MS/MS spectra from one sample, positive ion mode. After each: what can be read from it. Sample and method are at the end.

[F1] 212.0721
m/z 92.0537, intensità 81
m/z 93.0621, intensità 194
m/z 99.0021, intensità 104
m/z 110.9988, intensità 456
m/z 113.0008, intensità 157
m/z 114.9980, intensità 77
m/z 118.0527, intensità 524
m/z 126.0099, intensità 141 <C6H5ClN+ (C2H6N4 lost)>
m/z 128.0079, intensità 81
m/z 128.0284, intensità 263
m/z 129.0098, intensità 170
m/z 129.0305, intensità 94
m/z 130.0184, intensità 169
m/z 139.0041, intensità 352 <C6H4ClN2+ (C2H7N3 lost)>
m/z 141.0009, intensità 204
m/z 141.1659, intensità 79
m/z 153.0212, intensità 999 <C7H6ClN2+ (CH5N3 lost)>
m/z 155.0157, intensità 356
m/z 170.0496, intensità 133
m/z 178.0161, intensità 113
m/z 180.0142, intensità 119
m/z 212.0726, intensità 99
Best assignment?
Ion C8H11ClN5+, likely [M+H]+ of C8H10ClN5; structure open. Confidence 0.90. Retention time: 170 s.
Candidates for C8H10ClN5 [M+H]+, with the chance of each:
  Chlorophenylbiguanide, N=C(N)NC(=N)Nc1cccc(Cl)c1, p=49%
  2-(4-chlorophenyl)-1-(diaminomethylidene)guanidine, NC(N)=NC(N)=Nc1ccc(Cl)cc1, p=14%
  none of these, p=37%

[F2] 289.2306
m/z 53.0278, intensità 47
m/z 54.0662, intensità 165
m/z 98.0960, intensità 183 <C6H12N+>
m/z 116.1052, intensità 180 <C6H14NO+>
m/z 118.0391, intensità 111
m/z 120.0848, intensità 137
m/z 127.8826, intensità 137
m/z 140.1109, intensità 144
m/z 140.1429, intensità 999 <C9H18N+>
m/z 141.1447, intensità 187
m/z 142.1206, intensità 183 <C8H16NO+>
m/z 146.0578, intensità 140 <C9H8NO+>
m/z 152.9738, intensità 183
m/z 178.0147, intensità 104
m/z 184.1613, intensità 115
m/z 185.1133, intensità 115
m/z 202.0992, intensità 101
m/z 207.9757, intensità 126
m/z 217.9520, intensità 65
m/z 246.1319, intensità 75
m/z 277.9457, intensità 115
Best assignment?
Tentatively Bupivacaine, CCCCN1CCCCC1C(=O)Nc1c(C)cccc1C (C18H28N2O, [M+H]+). Confidence 0.56. Retention time: 184 s.
Candidates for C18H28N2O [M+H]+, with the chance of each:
  Bupivacaine, CCCCN1CCCCC1C(=O)Nc1c(C)cccc1C, p=56%
  none of these, p=44%

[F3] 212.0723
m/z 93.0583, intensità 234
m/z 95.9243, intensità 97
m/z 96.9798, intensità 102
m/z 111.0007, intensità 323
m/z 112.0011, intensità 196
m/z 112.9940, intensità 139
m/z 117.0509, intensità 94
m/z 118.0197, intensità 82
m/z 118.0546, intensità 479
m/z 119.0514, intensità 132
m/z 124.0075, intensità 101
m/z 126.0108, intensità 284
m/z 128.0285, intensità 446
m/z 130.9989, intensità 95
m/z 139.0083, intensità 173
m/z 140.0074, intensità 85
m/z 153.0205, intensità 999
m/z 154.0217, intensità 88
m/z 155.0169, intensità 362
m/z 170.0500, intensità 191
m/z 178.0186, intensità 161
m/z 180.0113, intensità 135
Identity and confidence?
Ion C8H11ClN5+, likely [M+H]+ of C8H10ClN5; structure open. Retention time: 173 s.

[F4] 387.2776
m/z 45.9828, intensità 111
m/z 68.0626, intensità 160
m/z 114.1215, intensità 135
m/z 123.1180, intensità 89 <C9H15+>
m/z 149.0192, intensità 108
m/z 165.9602, intensità 138
m/z 170.8520, intensità 92
m/z 178.1181, intensità 836
m/z 185.1052, intensità 83
m/z 196.1286, intensità 101
m/z 198.8192, intensità 132
m/z 202.1049, intensità 114
m/z 205.0669, intensità 108 <C7H10N4NaO2+>
m/z 205.1301, intensità 999 <C10H18N2NaO+>
m/z 206.0656, intensità 154
m/z 206.1313, intensità 409
m/z 207.1384, intensità 123 <C13H19O2+>
m/z 223.1423, intensità 108
m/z 244.9001, intensità 132
m/z 277.1467, intensità 154
m/z 310.8639, intensità 89
m/z 378.2551, intensità 92
Annotation?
Tentative composition C20H36N4NaO2+. A better scan would help confirm this. Confidence 0.83. Retention time: 213 s.

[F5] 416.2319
m/z 99.0414, intensità 519
m/z 102.0946, intensità 308
m/z 115.0397, intensità 194 <C5H7O3+>
m/z 117.0422, intensità 216
m/z 121.1055, intensità 238
m/z 123.1164, intensità 281 <C9H15+>
m/z 124.1182, intensità 178
m/z 128.1032, intensità 216
m/z 144.0657, intensità 281 <C6H10NO3+>
m/z 147.1832, intensità 205
m/z 149.0216, intensità 243 <C8H5O3+>
m/z 159.0630, intensità 572 <C7H11O4+>
m/z 202.1087, intensità 432 <C9H16NO4+>
m/z 216.1220, intensità 999 <C10H18NO4+>
m/z 217.1124, intensità 221
m/z 218.9964, intensità 189
m/z 223.0768, intensità 265 <C15H11O2+>
m/z 242.1496, intensità 383
m/z 243.1403, intensità 286
m/z 251.3078, intensità 178
m/z 283.9338, intensità 270
m/z 334.9219, intensità 194
Annotation?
Ion C20H34NO8+, likely [M+H]+ of C20H33NO8; structure open. A better scan would help confirm this. Confidence 0.87. Retention time: 188 s.
Candidates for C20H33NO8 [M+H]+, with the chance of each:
  COC(=O)CCC(=O)OCCN1C(C)(C)CC(OC(=O)CCC(=O)O)CC1(C)C (in silico), p=14%
  none of these, p=86%

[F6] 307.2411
m/z 63.0897, intensità 68
m/z 87.9528, intensità 147
m/z 92.0461, intensità 102
m/z 100.1104, intensità 164 <C6H14N+>
m/z 120.0438, intensità 999 <C7H6NO+ (piece *C(=O)c1ccc(N)cc1)>
m/z 121.0463, intensità 324
m/z 122.9701, intensità 130
m/z 123.1136, intensità 126
m/z 134.1793, intensità 92
m/z 142.1584, intensità 702 <C9H20N+ (piece *CN(CCCC)CCCC)>
m/z 143.9774, intensità 119
m/z 149.9756, intensità 177
m/z 156.9628, intensità 92
m/z 162.0731, intensità 208
m/z 170.1849, intensità 157
m/z 170.2049, intensità 245
m/z 178.0841, intensità 283 <C10H12NO2+ (piece *CCCOC(=O)c1ccc(N)cc1)>
m/z 188.2023, intensità 300 <C11H26NO+ (piece *OCCCN(CCCC)CCCC)>
m/z 210.1052, intensità 140
m/z 240.0839, intensità 112
m/z 265.0388, intensità 112
m/z 275.0631, intensità 109
What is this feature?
[M+H]+ of C18H30N2O2, probably butacaine, CCCCN(CCCC)CCCOC(=O)c1ccc(N)cc1. Class: Benzene and substituted derivatives. Confidence 0.84. Retention time: 220 s.
Candidates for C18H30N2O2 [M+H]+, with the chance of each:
  butacaine, CCCCN(CCCC)CCCOC(=O)c1ccc(N)cc1, p=84%
  none of these, p=16%

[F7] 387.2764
m/z 91.0558, intensità 60 <C7H7+>
m/z 149.0143, intensità 208
m/z 156.8879, intensità 102
m/z 157.1947, intensità 60 <C11H25+>
m/z 159.0116, intensità 149
m/z 159.9844, intensità 204
m/z 178.1206, intensità 510
m/z 195.9307, intensità 162
m/z 205.1334, intensità 999 <C12H17N2O+>
m/z 205.2293, intensità 68
m/z 206.1227, intensità 128
m/z 235.1076, intensità 140
m/z 248.9313, intensità 94
m/z 250.1669, intensità 166
m/z 281.1369, intensità 145
m/z 314.9831, intensità 47
m/z 341.2198, intensità 145 <C19H30N2NaO2+ (CH6N2 lost)>
m/z 385.2899, intensità 153
Best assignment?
Composition C20H36N4NaO2+; not identified further. A better scan would help confirm this. Confidence 0.93. Retention time: 226 s.

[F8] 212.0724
m/z 50.9344, intensità 252
m/z 73.0490, intensità 227
m/z 110.9985, intensità 293
m/z 112.9979, intensità 252
m/z 114.9941, intensità 247
m/z 118.0544, intensità 721
m/z 118.0706, intensità 227
m/z 120.0566, intensità 227
m/z 120.9787, intensità 217
m/z 126.0088, intensità 202 <C6H5ClN+ (C2H6N4 lost)>
m/z 128.0268, intensità 227 <C6H7ClN+ (C2H4N4 lost)>
m/z 129.0083, intensità 202
m/z 131.0003, intensità 262
m/z 138.9638, intensità 227
m/z 139.0045, intensità 701 <C6H4ClN2+ (C2H7N3 lost)>
m/z 151.0086, intensità 212
m/z 153.0199, intensità 999 <C7H6ClN2+ (CH5N3 lost)>
m/z 155.0155, intensità 207
m/z 178.0135, intensità 222
m/z 180.0175, intensità 272
m/z 193.9746, intensità 298
m/z 197.0451, intensità 242
Which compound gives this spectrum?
Ion C8H11ClN5+, likely [M+H]+ of C8H10ClN5; structure open. Confidence 0.79. Retention time: 166 s.
Candidates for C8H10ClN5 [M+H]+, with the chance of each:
  Chlorophenylbiguanide, N=C(N)NC(=N)Nc1cccc(Cl)c1, p=49%
  2-(4-chlorophenyl)-1-(diaminomethylidene)guanidine, NC(N)=NC(N)=Nc1ccc(Cl)cc1, p=7%
  none of these, p=44%

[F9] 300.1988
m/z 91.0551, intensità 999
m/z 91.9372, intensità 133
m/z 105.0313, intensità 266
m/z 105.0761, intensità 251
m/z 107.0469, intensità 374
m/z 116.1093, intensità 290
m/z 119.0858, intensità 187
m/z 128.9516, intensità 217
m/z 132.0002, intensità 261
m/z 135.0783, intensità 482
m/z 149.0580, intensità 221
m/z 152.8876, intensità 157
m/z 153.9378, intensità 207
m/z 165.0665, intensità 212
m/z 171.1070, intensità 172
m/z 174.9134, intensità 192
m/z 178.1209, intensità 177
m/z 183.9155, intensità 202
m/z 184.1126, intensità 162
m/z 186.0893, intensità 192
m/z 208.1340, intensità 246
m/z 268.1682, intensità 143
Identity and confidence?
Tentative composition C19H26NO2+. Retention time: 239 s.

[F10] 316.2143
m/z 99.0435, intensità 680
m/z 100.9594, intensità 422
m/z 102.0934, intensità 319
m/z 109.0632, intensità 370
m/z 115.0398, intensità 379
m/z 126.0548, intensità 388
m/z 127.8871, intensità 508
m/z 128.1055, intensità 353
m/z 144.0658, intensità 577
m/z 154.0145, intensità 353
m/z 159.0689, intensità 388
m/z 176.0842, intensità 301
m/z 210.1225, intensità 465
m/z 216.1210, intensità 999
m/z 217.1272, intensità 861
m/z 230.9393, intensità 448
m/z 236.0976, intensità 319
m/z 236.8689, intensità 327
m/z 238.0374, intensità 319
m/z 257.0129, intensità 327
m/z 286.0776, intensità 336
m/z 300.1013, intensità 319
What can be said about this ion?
Tentative composition C16H30NO5+. A better scan would help confirm this. Some main peaks are unassigned, so the spectrum may be mixed. Retention time: 172 s.

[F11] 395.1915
m/z 105.0695, intensità 475
m/z 121.0661, intensità 949
m/z 135.0782, intensità 999 <C9H11O+>
m/z 143.0813, intensità 779
m/z 147.0777, intensità 684
m/z 159.0784, intensità 435 <C11H11O+>
m/z 171.0780, intensità 714 <C12H11O+>
m/z 185.0948, intensità 679
m/z 187.0807, intensità 764
m/z 187.1105, intensità 405
m/z 207.1099, intensità 425
m/z 213.1285, intensità 644
m/z 223.1113, intensità 450 <C13H16FO2+>
m/z 225.1260, intensità 639
m/z 226.1283, intensità 470
m/z 237.1279, intensità 544 <C14H18FO2+>
m/z 239.1476, intensità 455 <C10H23O6+>
m/z 241.1249, intensità 450 <C13H18FO3+>
m/z 248.1203, intensità 465
m/z 249.1362, intensità 490
m/z 261.1268, intensità 450
m/z 303.1362, intensità 410
Which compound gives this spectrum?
Tentatively Triamcinolone, CC12C=CC(=O)C=C1CCC1C3CC(O)C(O)(C(=O)CO)C3(C)CC(O)C12F (C21H27FO6, [M+H]+). Confidence 0.61. Retention time: 213 s.
Candidates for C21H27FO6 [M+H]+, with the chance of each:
  Triamcinolone, CC12C=CC(=O)C=C1CCC1C3CC(O)C(O)(C(=O)CO)C3(C)CC(O)C12F, p=61%
  none of these, p=39%

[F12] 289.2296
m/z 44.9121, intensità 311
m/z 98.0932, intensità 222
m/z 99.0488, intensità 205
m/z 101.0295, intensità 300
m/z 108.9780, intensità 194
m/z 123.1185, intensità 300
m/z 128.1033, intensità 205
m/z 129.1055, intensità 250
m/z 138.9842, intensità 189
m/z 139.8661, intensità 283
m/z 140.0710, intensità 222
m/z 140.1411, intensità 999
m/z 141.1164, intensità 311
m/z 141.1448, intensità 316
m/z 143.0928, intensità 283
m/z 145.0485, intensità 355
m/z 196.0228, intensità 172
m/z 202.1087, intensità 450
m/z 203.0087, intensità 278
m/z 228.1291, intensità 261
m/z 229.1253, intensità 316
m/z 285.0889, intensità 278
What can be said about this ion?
Tentatively Bupivacaine, CCCCN1CCCCC1C(=O)Nc1c(C)cccc1C (C18H28N2O, [M+H]+). Some main peaks are unassigned, so the spectrum may be mixed. Retention time: 181 s.

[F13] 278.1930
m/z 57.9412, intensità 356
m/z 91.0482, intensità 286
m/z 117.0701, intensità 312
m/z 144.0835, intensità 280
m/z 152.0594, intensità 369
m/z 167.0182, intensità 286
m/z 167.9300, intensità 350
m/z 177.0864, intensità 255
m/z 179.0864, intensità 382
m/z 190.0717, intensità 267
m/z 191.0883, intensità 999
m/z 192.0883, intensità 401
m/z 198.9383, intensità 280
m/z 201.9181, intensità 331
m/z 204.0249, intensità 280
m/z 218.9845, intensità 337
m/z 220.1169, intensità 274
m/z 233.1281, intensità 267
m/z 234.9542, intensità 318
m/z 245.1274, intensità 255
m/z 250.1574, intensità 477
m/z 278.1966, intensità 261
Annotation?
Tentative composition C20H24N+. Some main peaks are unassigned, so the spectrum may be mixed. Retention time: 231 s.

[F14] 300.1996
m/z 86.0390, intensità 55
m/z 91.0084, intensità 66
m/z 91.0543, intensità 999 <C7H7+>
m/z 91.0787, intensità 59
m/z 92.0585, intensità 192
m/z 92.0753, intensità 53
m/z 95.0472, intensità 60 <C6H7O+>
m/z 105.0720, intensità 143
m/z 107.0495, intensità 457 <C7H7O+>
m/z 108.0540, intensità 85
m/z 109.1045, intensità 56
m/z 131.0847, intensità 55 <C10H11+>
m/z 133.0673, intensità 92
m/z 135.0814, intensità 199 <C9H11O+>
m/z 136.0882, intensità 65
m/z 148.9076, intensità 55
m/z 164.1100, intensità 70
m/z 165.0772, intensità 56
m/z 178.1230, intensità 202 <C11H16NO+>
m/z 208.1323, intensità 96 <C12H18NO2+ (C7H8 lost)>
m/z 242.1175, intensità 56 <C15H16NO2+ (C4H10 lost)>
m/z 268.1722, intensità 128
What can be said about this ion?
Tentative composition C19H26NO2+. Confidence 0.63. Retention time: 242 s.

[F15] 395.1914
m/z 121.0648, intensità 589
m/z 143.0846, intensità 446
m/z 147.0806, intensità 889
m/z 159.0785, intensità 321 <C11H11O+>
m/z 161.0952, intensità 413
m/z 171.0807, intensità 999
m/z 187.0729, intensità 378 <C12H11O2+>
m/z 195.0830, intensità 461 <C11H12FO2+>
m/z 196.0857, intensità 452
m/z 197.0968, intensità 541
m/z 206.1071, intensità 375
m/z 207.1147, intensità 336 <C16H15+>
m/z 209.0979, intensità 740
m/z 210.1032, intensità 333
m/z 223.1083, intensità 589
m/z 225.1233, intensità 630
m/z 234.1039, intensità 399
m/z 237.1264, intensità 410 <C14H18FO2+>
m/z 251.1426, intensità 360
m/z 260.1160, intensità 303
m/z 263.1366, intensità 315
m/z 279.1329, intensità 321
Identity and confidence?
Tentatively Triamcinolone, CC12C=CC(=O)C=C1CCC1C3CC(O)C(O)(C(=O)CO)C3(C)CC(O)C12F (C21H27FO6, [M+H]+). Confidence 0.61. Retention time: 205 s.
Candidates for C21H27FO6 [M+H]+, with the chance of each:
  Triamcinolone, CC12C=CC(=O)C=C1CCC1C3CC(O)C(O)(C(=O)CO)C3(C)CC(O)C12F, p=61%
  none of these, p=39%

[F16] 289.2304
m/z 85.8655, intensità 69
m/z 98.0969, intensità 110 <C6H12N+>
m/z 99.0468, intensità 41
m/z 100.0795, intensità 51
m/z 101.9498, intensità 44
m/z 124.1228, intensità 62
m/z 136.9533, intensità 57
m/z 138.1251, intensità 43
m/z 140.1435, intensità 999 <C9H18N+>
m/z 141.0692, intensità 42 <C11H9+>
m/z 141.1452, intensità 132
m/z 141.1709, intensità 51
m/z 143.0952, intensità 71
m/z 145.0508, intensità 106
m/z 155.9795, intensità 52
m/z 159.0595, intensità 47
m/z 169.0219, intensità 47
m/z 200.9439, intensità 50
m/z 207.1128, intensità 41
m/z 216.1138, intensità 55
m/z 224.0055, intensità 47
m/z 269.8367, intensità 42
Best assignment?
Tentatively Bupivacaine, CCCCN1CCCCC1C(=O)Nc1c(C)cccc1C (C18H28N2O, [M+H]+). Class: Carboxylic acids and derivatives. Confidence 0.61. Retention time: 191 s.
Candidates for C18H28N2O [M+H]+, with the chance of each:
  Bupivacaine, CCCCN1CCCCC1C(=O)Nc1c(C)cccc1C, p=61%
  N-(2,6-dimethylphenyl)-1-propylazepane-2-carboxamide, CCCN1CCCCCC1C(=O)Nc1c(C)cccc1C, p=4%
  none of these, p=35%

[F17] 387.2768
m/z 94.8898, intensità 98
m/z 123.1200, intensità 75
m/z 162.9761, intensità 103
m/z 178.1204, intensità 226
m/z 179.1208, intensità 105
m/z 190.0879, intensità 71 <C11H12NO2+>
m/z 192.0854, intensità 110
m/z 197.1050, intensità 135
m/z 204.7987, intensità 84
m/z 205.0579, intensità 105
m/z 205.1309, intensità 999
m/z 205.1606, intensità 100
m/z 206.1339, intensità 265
m/z 213.0839, intensità 100
m/z 216.1249, intensità 73
m/z 223.1364, intensità 89
m/z 230.9540, intensità 103
m/z 239.0790, intensità 84
m/z 323.2310, intensità 91
m/z 324.2265, intensità 80
m/z 327.1862, intensità 89
m/z 346.8860, intensità 107
Identity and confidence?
Tentative composition C20H36N4NaO2+. A better scan would help confirm this. Confidence 0.74. Retention time: 212 s.

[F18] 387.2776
m/z 52.9395, intensità 47
m/z 69.8892, intensità 82
m/z 71.9288, intensità 56
m/z 92.0576, intensità 84
m/z 132.1193, intensità 73
m/z 142.0922, intensità 70
m/z 151.0158, intensità 82
m/z 155.0041, intensità 45
m/z 178.1191, intensità 416 <C9H17NNaO+>
m/z 197.9671, intensità 61
m/z 205.1314, intensità 999
m/z 206.0572, intensità 49
m/z 206.1327, intensità 54
m/z 216.1225, intensità 61
m/z 238.8673, intensità 52
m/z 239.1073, intensità 70
m/z 262.0051, intensità 94
m/z 298.9303, intensità 70
m/z 315.3862, intensità 68
m/z 326.9747, intensità 96
m/z 341.1576, intensità 79
m/z 369.1063, intensità 94
What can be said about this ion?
Tentative composition C20H36N4NaO2+. A better scan would help confirm this. Confidence 0.69. Retention time: 215 s.

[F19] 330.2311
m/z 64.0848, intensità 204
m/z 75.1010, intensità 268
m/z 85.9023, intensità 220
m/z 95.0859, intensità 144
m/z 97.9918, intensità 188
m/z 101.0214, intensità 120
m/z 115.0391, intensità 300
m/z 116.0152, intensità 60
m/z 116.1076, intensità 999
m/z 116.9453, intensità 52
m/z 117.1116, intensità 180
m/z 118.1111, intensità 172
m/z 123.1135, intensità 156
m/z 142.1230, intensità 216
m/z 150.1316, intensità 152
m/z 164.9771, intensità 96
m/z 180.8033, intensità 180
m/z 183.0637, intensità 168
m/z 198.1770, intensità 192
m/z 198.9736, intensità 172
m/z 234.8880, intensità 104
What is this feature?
Tentative composition C17H32NO5+. A better scan would help confirm this. Retention time: 187 s.

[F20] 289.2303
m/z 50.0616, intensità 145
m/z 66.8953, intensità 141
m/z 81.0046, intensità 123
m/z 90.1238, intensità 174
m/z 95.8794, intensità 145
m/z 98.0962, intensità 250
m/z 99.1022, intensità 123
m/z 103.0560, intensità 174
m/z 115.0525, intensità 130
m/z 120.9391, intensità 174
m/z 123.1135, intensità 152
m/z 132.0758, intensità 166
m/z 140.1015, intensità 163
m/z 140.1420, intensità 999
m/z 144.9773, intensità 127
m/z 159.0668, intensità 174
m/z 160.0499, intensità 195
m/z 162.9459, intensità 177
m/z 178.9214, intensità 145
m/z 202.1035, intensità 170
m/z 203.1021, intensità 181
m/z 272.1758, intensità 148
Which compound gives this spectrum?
Tentatively Bupivacaine, CCCCN1CCCCC1C(=O)Nc1c(C)cccc1C (C18H28N2O, [M+H]+). Some main peaks are unassigned, so the spectrum may be mixed. Retention time: 188 s.

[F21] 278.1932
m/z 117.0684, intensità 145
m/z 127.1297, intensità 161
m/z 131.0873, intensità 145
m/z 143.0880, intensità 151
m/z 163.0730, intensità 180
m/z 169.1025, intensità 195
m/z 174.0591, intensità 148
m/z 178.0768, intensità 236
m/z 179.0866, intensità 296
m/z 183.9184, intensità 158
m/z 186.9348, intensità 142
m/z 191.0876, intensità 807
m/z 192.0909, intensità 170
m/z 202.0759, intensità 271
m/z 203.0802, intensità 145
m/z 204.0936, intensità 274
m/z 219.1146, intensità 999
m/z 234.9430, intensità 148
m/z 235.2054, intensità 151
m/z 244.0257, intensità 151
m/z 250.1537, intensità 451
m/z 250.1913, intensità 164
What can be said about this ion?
Tentative composition C20H24N+. Some main peaks are unassigned, so the spectrum may be mixed. Retention time: 248 s.

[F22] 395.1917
m/z 121.0671, intensità 495 <C5H10FO2+>
m/z 131.0814, intensità 580
m/z 141.0703, intensità 558
m/z 147.0805, intensità 833
m/z 159.0787, intensità 742 <C11H11O+>
m/z 171.0798, intensità 450
m/z 209.0938, intensità 572 <C15H13O+>
m/z 210.1037, intensità 540
m/z 213.1244, intensità 567 <C15H17O+>
m/z 222.1030, intensità 486
m/z 223.1115, intensità 405 <C13H16FO2+>
m/z 225.1271, intensità 999
m/z 226.1286, intensità 423
m/z 230.1046, intensità 428
m/z 234.1080, intensità 495
m/z 237.1263, intensità 648 <C14H18FO2+>
m/z 242.1224, intensità 432
m/z 245.0979, intensità 405
m/z 246.1091, intensità 400
m/z 251.1414, intensità 428
m/z 262.1327, intensità 454
m/z 279.1326, intensità 400
Identity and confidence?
Tentative composition C21H28FO6+. Confidence 0.55. Retention time: 214 s.

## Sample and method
Acquired on: maXis
Run details: dose: 10 µM; run type: standard; extract: methanol
Dataset: NIH Pharmacologically Active Library
